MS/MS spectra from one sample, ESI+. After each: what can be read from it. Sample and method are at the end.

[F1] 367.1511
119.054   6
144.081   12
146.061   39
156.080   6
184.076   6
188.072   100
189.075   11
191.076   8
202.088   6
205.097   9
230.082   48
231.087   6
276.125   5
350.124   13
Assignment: Tentatively 1-beta-D-Glucopyranosyl-L-tryptophan, NC(Cc1cn(C2OC(CO)C(O)C(O)C2O)c2ccccc12)C(=O)O or a related isomer (C17H22N2O7, [M+H]+). Confidence 0.60. RT = 0.6 min.
Peaks: 350.124 C17H20NO7+ loss of NH3; 276.125 C15H18NO4+ loss of C2H5NO3; 230.082 C13H12NO3+ loss of C4H11NO4; 202.088 C12H12NO2+ loss of C5H11NO5; 188.072 C11H10NO2+ loss of C6H13NO5; 184.076 C12H10NO+ loss of C5H13NO6; 146.061 C9H8NO+; 144.081 C10H10N+
Structure candidates for C17H22N2O7 [M+H]+, most likely first: Tryptophan 2-C-mannoside, NC(Cc1c(C2OC(CO)C(O)C(O)C2O)[nH]c2ccccc12)C(=O)O: 29%; 1-beta-D-Glucopyranosyl-L-tryptophan, NC(Cc1cn(C2OC(CO)C(O)C(O)C2O)c2ccccc12)C(=O)O: 9%; NC(Cc1c[nH]c2ccccc12)C(=O)OC1C(O)OC(CO)C(O)C1O: 4%; none of these: 58%

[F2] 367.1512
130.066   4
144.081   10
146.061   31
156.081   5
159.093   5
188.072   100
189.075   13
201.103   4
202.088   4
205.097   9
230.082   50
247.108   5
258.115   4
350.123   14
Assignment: Tentatively 1-beta-D-Glucopyranosyl-L-tryptophan, NC(Cc1cn(C2OC(CO)C(O)C(O)C2O)c2ccccc12)C(=O)O or a related isomer (C17H22N2O7, [M+H]+). Confidence 0.62. RT = 0.6 min.
Peaks: 230.082 C13H12NO3+ loss of C4H11NO4; 188.072 C11H10NO2+ loss of C6H13NO5; 159.093 C10H11N2+; 156.081 C11H10N+; 146.061 C9H8NO+; 144.081 C10H10N+
Structure candidates for C17H22N2O7 [M+H]+, most likely first: Tryptophan 2-C-mannoside, NC(Cc1c(C2OC(CO)C(O)C(O)C2O)[nH]c2ccccc12)C(=O)O: 29%; 1-beta-D-Glucopyranosyl-L-tryptophan, NC(Cc1cn(C2OC(CO)C(O)C(O)C2O)c2ccccc12)C(=O)O: 9%; NC(Cc1c[nH]c2ccccc12)C(=O)OC1C(O)OC(CO)C(O)C1O: 4%; none of these: 58%

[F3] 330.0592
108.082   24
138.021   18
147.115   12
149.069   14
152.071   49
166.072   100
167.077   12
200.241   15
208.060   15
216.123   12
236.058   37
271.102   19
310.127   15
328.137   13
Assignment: Ion formula probably C11H17KNO8+. This ion alone may not settle the call. Confidence 0.63. RT = 0.3 min.
Peaks: 236.058 C11H10NO5+ loss of H7KO3; 166.072 C5H12NO5+ loss of C6H5KO3; 152.071 C8H10NO2+ loss of C3H7KO6; 108.082 C7H10N+

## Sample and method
Source given for the study: food metagenome
MS platform: maXis
Study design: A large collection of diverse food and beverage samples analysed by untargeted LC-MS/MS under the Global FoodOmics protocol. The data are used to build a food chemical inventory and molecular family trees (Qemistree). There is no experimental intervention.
Sample: method: dilution 1x; material: tomato paste
Title: GFOP - subsets - Qemistree
Accession: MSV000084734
